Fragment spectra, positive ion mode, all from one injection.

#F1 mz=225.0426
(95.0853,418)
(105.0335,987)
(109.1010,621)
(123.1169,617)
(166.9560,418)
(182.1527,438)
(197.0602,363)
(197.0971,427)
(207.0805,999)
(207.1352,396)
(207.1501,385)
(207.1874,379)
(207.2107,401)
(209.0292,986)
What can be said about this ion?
Not annotated. Elutes at 16.8 min.

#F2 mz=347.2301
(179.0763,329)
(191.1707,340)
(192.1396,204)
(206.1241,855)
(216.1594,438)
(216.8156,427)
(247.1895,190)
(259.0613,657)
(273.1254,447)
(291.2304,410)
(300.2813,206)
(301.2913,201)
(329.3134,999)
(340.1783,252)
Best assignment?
Composition C18H32N2NaO3+; not identified further. This scan alone may not settle the call. Much of the strong signal is not assigned to this ion. Elutes at 16.3 min.

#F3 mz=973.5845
(263.0228,72) "C9H13O5P2+"
(319.1131,132)
(375.1989,617)
(431.2783,526) "C26H39O5+"
(487.3317,999)
Annotation?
Ion formula probably C58H87O8P2+. This scan alone may not settle the call. Elutes at 15.8 min.
Possible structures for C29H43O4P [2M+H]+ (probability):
- CC(C)(C)c1cc2c(c(C(C)(C)C)c1)OP(=O)(O)Oc1c(cc(C(C)(C)C)cc1C(C)(C)C)C2, p=30%
- none of these, p=70%

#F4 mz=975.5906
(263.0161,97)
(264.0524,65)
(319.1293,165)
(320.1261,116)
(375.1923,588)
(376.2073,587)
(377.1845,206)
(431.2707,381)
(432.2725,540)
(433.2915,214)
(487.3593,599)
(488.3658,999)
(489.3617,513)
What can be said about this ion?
Ion formula probably C58H87O8P2+. The selected precursor is its M+2 isotope peak. Elutes at 15.9 min.

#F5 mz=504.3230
(104.1063,54)
(128.9530,41)
(319.1098,64) "C17H20O4P+"
(375.1718,999) "C21H28O4P+"
(431.2336,684) "C25H36O4P+ (loss of C4H11N)"
(445.2312,94)
(487.2969,187) "C29H44O4P+ (loss of NH3)"
Best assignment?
Ion formula probably C29H47NO4P+. Elutes at 17.0 min.
Possible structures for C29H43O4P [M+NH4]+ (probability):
- CC(C)(C)c1cc2c(c(C(C)(C)C)c1)OP(=O)(O)Oc1c(cc(C(C)(C)C)cc1C(C)(C)C)C2, p=47%
- none of these, p=53%

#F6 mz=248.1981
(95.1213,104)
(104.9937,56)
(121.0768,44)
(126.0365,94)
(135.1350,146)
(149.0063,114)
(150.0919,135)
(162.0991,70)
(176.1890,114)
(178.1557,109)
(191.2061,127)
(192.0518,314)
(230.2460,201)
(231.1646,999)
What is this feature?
Composition C14H27NNaO+; not identified further. Another ion of the same compound would help confirm this. Much of the strong signal is not assigned to this ion. Elutes at 15.6 min.

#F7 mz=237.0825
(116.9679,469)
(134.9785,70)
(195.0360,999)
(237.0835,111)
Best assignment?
Likely calcium adduct ion: CaC8H21O3S+. Elutes at 15.5 min.

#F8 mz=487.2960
(319.1089,180) "C17H20O4P+"
(375.1716,999) "C21H28O4P+"
(431.2339,142) "C25H36O4P+ (loss of C4H8)"
Identity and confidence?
[M+H]+ of C29H43O4P; best candidate, uncertain: CC(C)(C)c1cc2c(c(C(C)(C)C)c1)OP(=O)(O)Oc1c(cc(C(C)(C)C)cc1C(C)(C)C)C2. Class: Organic phosphoric acids and derivatives. Elutes at 15.9 min.
Possible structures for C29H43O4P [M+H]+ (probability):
- CC(C)(C)c1cc2c(c(C(C)(C)C)c1)OP(=O)(O)Oc1c(cc(C(C)(C)C)cc1C(C)(C)C)C2, p=54%
- CC(C)(C)c1ccc2c(C(C)(C)C)c1Cc1c(C(C)(C)C)ccc(c1C(C)(C)C)OP(=O)(O)O2, p=4%
- COP1(=O)Oc2c(cc(C(C)(C)C)cc2C(C)(C)C)-c2cc(C(C)(C)C)cc(C(C)(C)C)c2O1, p=4%
- CC(C)(C)c1cc2c(c(C(C)(C)C)c1)Cc1c(cc(C(C)(C)C)cc1C(C)(C)C)OP(=O)(O)O2, p=4%
- none of these, p=34%

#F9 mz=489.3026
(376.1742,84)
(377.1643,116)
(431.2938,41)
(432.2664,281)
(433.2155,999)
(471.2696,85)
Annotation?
Ion formula probably C29H44O4P+. The selected precursor is its M+2 isotope peak. Elutes at 15.7 min.

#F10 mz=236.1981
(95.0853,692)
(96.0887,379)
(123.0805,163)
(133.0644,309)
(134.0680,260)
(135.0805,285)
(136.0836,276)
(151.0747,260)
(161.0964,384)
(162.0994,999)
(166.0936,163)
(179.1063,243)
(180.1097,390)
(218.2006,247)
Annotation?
Unknown. Elutes at 16.4 min.

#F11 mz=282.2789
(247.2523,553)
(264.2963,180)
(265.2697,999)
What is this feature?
Composition C18H36NO+; not identified further. This scan alone may not settle the call. Much of the strong signal is not assigned to this ion. Elutes at 17.1 min.

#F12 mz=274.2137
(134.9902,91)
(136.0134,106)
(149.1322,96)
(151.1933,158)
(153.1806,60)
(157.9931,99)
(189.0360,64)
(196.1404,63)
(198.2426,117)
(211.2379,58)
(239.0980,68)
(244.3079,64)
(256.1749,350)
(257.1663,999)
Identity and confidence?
Composition C16H29NNaO+; not identified further. Another ion of the same compound would help confirm this. Much of the strong signal is not assigned to this ion. Elutes at 16.9 min.

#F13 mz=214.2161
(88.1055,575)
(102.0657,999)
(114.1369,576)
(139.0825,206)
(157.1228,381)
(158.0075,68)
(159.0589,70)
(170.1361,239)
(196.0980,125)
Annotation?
No annotation. Elutes at 16.0 min.

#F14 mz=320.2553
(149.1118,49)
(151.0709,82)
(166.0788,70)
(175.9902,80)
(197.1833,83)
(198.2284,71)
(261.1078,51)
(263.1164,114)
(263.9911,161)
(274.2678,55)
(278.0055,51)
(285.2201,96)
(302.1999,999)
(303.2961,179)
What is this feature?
Ion formula probably C18H35NNaO2+. Another ion of the same compound would help confirm this. Much of the strong signal is not assigned to this ion. Elutes at 16.8 min.

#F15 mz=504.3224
(319.1092,69) "C17H20O4P+"
(375.1718,999) "C21H28O4P+"
(431.2341,651) "C25H36O4P+ (loss of C4H11N)"
(487.2968,184) "C29H44O4P+ (loss of NH3)"
What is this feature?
Ion formula probably C29H47NO4P+. Elutes at 15.9 min.
Possible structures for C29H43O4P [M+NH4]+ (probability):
- CC(C)(C)c1cc2c(c(C(C)(C)C)c1)OP(=O)(O)Oc1c(cc(C(C)(C)C)cc1C(C)(C)C)C2, p=47%
- none of these, p=53%

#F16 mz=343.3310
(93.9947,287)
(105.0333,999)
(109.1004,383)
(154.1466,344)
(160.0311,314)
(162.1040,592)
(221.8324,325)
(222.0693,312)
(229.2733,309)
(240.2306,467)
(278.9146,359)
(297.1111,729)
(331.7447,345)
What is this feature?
Ion formula probably C20H43N2O2+. This scan alone may not settle the call. Elutes at 16.5 min.

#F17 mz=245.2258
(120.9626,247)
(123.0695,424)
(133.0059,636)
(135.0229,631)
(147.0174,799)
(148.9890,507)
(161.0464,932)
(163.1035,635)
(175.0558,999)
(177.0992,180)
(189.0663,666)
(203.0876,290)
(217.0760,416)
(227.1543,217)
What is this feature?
Composition C18H29+; not identified further. This scan alone may not settle the call. Much of the strong signal is not assigned to this ion. Elutes at 16.5 min.

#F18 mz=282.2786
(95.0852,78) "C7H11+"
(97.1009,127) "C7H13+"
(109.1010,70) "C8H13+"
(111.1167,89) "C8H15+"
(114.0912,98) "C6H12NO+"
(121.1010,65) "C9H13+"
(128.1069,81) "C7H14NO+"
(135.1169,103) "C10H15+"
(142.1227,66) "C8H16NO+"
(149.1324,111) "C11H17+"
(163.1481,64)
(247.2421,348) "C18H31+ (loss of H2O + NH3)"
(265.2525,301) "C18H33O+ (loss of NH3)"
(282.2791,999) "C18H36NO+ (precursor)"
Which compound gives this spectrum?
Tentatively the lipid FA 18:1 amide (C18H35NO, [M+H]+). Elutes at 15.7 min.

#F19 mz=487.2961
(319.1092,160) "C17H20O4P+"
(375.1717,999) "C21H28O4P+"
(431.2344,124) "C25H36O4P+ (loss of C4H8)"
Identity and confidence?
[M+H]+ of C29H43O4P; best candidate, uncertain: CC(C)(C)c1cc2c(c(C(C)(C)C)c1)OP(=O)(O)Oc1c(cc(C(C)(C)C)cc1C(C)(C)C)C2. Class: Organic phosphoric acids and derivatives. Elutes at 17.0 min.
Possible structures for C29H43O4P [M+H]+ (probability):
- CC(C)(C)c1cc2c(c(C(C)(C)C)c1)OP(=O)(O)Oc1c(cc(C(C)(C)C)cc1C(C)(C)C)C2, p=52%
- CC(C)(C)c1ccc2c(C(C)(C)C)c1Cc1c(C(C)(C)C)ccc(c1C(C)(C)C)OP(=O)(O)O2, p=4%
- COP1(=O)Oc2c(cc(C(C)(C)C)cc2C(C)(C)C)-c2cc(C(C)(C)C)cc(C(C)(C)C)c2O1, p=4%
- CC(C)(C)c1cc2c(c(C(C)(C)C)c1)Cc1c(cc(C(C)(C)C)cc1C(C)(C)C)OP(=O)(O)O2, p=4%
- none of these, p=36%

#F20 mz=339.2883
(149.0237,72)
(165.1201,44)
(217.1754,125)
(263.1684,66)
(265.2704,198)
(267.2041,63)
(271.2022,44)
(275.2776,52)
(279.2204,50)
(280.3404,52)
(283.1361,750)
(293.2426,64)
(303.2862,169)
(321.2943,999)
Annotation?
Composition C21H39O3+; not identified further. This scan alone may not settle the call. Much of the strong signal is not assigned to this ion. Elutes at 16.6 min.

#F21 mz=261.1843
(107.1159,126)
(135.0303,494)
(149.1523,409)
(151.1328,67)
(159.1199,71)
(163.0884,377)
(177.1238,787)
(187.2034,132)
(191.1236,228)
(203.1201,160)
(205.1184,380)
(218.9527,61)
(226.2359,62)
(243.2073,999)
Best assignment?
Ion formula probably C17H25O2+. This scan alone may not settle the call. Much of the strong signal is not assigned to this ion. Elutes at 16.4 min.

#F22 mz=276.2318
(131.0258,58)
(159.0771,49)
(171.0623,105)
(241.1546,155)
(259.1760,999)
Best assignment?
Composition C18H30NO+; not identified further. This scan alone may not settle the call. Much of the strong signal is not assigned to this ion. Elutes at 16.8 min.

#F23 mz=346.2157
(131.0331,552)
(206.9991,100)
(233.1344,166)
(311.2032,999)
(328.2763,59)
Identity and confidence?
Ion formula probably C24H28NO+. This scan alone may not settle the call. Much of the strong signal is not assigned to this ion. Elutes at 16.9 min.

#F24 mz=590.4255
(121.0646,241) "C8H9O+"
(133.0858,999)
(147.0804,140) "C10H11O+"
(149.0959,65) "C10H13O+"
(165.0910,350) "C10H13O2+"
(177.1118,279)
(191.1066,60) "C12H15O2+"
(209.1171,158) "C12H17O3+"
(247.2053,523) "C17H27O+"
(273.2203,61) "C19H29O+"
(291.2316,793) "C19H31O2+"
(335.2583,50)
(447.2587,66) "C22H39O9+"
(503.2123,152)
Which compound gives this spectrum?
Tentatively CCCCCCCCCc1ccc(OCCOCCOCCOCCOCCOCCOCCOCCO)cc1 or a related isomer (C31H56O9, [M+NH4]+). Elutes at 16.5 min.
Possible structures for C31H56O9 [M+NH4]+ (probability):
- CCCCCCCCCc1ccc(OCCOCCOCCOCCOCCOCCOCCOCCO)cc1, p=32%
- CCCCCCC(C)(C)c1ccc(OCCOCCOCCOCCOCCOCCOCCOCCO)cc1, p=6%
- CCC(C)CCC(CC)c1ccc(OCCOCCOCCOCCOCCOCCOCCOCCO)cc1, p=4%
- CCCCC(CCCC)c1ccc(OCCOCCOCCOCCOCCOCCOCCOCCO)cc1, p=4%
- CCCCCC(C)(CC)c1ccc(OCCOCCOCCOCCOCCOCCOCCOCCO)cc1, p=3%
- none of these, p=51%

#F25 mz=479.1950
(117.0099,533)
(127.0154,467) "C2H8O4P+"
(147.0207,407) "C5H8O3P+"
(179.0469,298) "C6H12O4P+"
(195.0418,97) "C6H12O5P+"
(209.0574,221) "C7H14O5P+"
(211.0522,88) "C10H12O3P+"
(227.0680,123)
(243.0183,240) "C6H13O6P2+"
(273.0289,999) "C7H15O7P2+"
(323.1772,129) "C18H28O3P+"
(338.2775,130)
(353.1877,209) "C19H30O4P+"
(479.1944,187) "C21H37O8P2+ (precursor)"
Annotation?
C21H37O8P2+; most likely C21H36O8P2 as [M+H]+. No structure assigned. Elutes at 16.6 min.
Possible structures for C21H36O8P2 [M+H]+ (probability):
- COP(=O)(OC)OCC1(CO)COP(Oc2ccc(C(C)(C)C)cc2C(C)(C)C)OC1 (in silico), p=13%
- none of these, p=87%

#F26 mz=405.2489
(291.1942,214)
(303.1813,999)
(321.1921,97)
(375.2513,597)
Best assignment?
Formula candidates: C21H33N4O4+, score 0.38. Elutes at 16.2 min.

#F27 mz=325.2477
(95.0851,448) "C7H11+"
(97.1009,400) "C7H13+"
(105.0332,999) "C7H5O+"
(109.1008,463) "C8H13+"
(163.1117,897) "C11H15O+"
(195.1377,418) "C12H19O2+"
(225.2208,298) "C15H29O+"
(229.1004,373)
(253.2162,513) "C16H29O2+ (loss of C2H4N2O)"
(255.1382,335)
(262.2162,411) "C17H28NO+ (loss of CH5NO2)"
(271.2260,382) "C16H31O3+ (loss of C2H2N2)"
(307.2626,726)
(308.2664,348)
Identity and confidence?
Ion formula probably C18H33N2O3+. This scan alone may not settle the call. Elutes at 16.2 min.

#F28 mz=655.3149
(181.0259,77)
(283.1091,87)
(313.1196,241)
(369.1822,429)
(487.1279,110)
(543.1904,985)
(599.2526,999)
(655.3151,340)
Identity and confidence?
Formula candidates: C40H44N2NaO5+, score 0.19. Mass differences fit C4H8 to 599.2526. Elutes at 17.2 min.

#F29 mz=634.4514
(121.0646,476) "C8H9O+"
(131.0707,56) "C6H11O3+"
(133.0857,890) "C6H13O3+"
(135.0799,67) "C9H11O+"
(147.0803,236) "C10H11O+"
(149.0960,141) "C10H13O+"
(163.1114,106) "C11H15O+"
(165.0908,288) "C10H13O2+"
(177.1121,140) "C8H17O4+"
(209.1162,79) "C12H17O3+"
(247.2054,999) "C17H27O+"
(291.2314,797) "C19H31O2+"
Best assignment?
[M+NH4]+ of C33H60O10; best candidate, uncertain: Nonoxynol-9, CCCCCCCCCc1ccc(OCCOCCOCCOCCOCCOCCOCCOCCOCCO)cc1. Class: Phenol ethers. Elutes at 16.3 min.
Possible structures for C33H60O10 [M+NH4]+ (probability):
- Nonoxynol-9, CCCCCCCCCc1ccc(OCCOCCOCCOCCOCCOCCOCCOCCOCCO)cc1, p=65%
- CCC(C)CC(C)(CC)c1ccc(OCCOCCOCCOCCOCCOCCOCCOCCOCCO)cc1, p=6%
- CCC(C)CCC(CC)c1ccc(OCCOCCOCCOCCOCCOCCOCCOCCOCCO)cc1, p=5%
- CCCCCCC(C)(C)c1ccc(OCCOCCOCCOCCOCCOCCOCCOCCOCCO)cc1, p=4%
- none of these, p=20%

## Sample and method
Organism or sample type: Homo sapiens
Instrument: LTQ Orbitrap Velos
Preparation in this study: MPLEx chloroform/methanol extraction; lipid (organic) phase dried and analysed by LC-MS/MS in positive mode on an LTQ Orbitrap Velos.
Run details: treatment: MERS-CoV delta16 mutant infection; material: Calu-3 2B4 cells; method: lipidomics, positive mode; time: 7 hours
Title: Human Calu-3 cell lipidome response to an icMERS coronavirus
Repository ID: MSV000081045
